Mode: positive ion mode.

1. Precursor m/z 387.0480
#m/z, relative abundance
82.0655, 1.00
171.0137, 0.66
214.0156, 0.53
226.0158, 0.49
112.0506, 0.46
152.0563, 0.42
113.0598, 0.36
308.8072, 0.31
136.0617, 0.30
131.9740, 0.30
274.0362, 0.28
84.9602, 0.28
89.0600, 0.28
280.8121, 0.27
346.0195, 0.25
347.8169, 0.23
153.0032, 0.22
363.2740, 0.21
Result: By mass alone: 136.0617 C5H6N5+, 113.0598 C6H9O2+, 112.0506 C4H6N3O+, 89.0600 C4H9O2+, 82.0655 C5H8N+. Possible markers: 136.0617 (protonated adenine), 89.0600 (polyethylene glycol unit). RT 6.2 min.

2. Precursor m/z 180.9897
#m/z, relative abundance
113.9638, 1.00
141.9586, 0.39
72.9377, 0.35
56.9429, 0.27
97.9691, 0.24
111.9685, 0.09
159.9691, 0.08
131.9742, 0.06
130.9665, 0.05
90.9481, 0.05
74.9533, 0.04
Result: Likely inorganic or metal-containing ion. RT 6.2 min.

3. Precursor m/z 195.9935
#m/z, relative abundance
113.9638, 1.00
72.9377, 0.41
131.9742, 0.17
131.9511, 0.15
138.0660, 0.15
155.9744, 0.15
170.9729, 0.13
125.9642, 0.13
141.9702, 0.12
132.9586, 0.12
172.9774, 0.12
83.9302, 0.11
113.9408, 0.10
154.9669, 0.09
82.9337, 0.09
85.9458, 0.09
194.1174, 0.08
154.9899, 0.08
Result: Likely inorganic or metal-containing ion. RT 6.2 min.

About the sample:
Acquired on: Q Exactive
Method: C8 column, positive mode, Q Exactive
Run type: blank
Title: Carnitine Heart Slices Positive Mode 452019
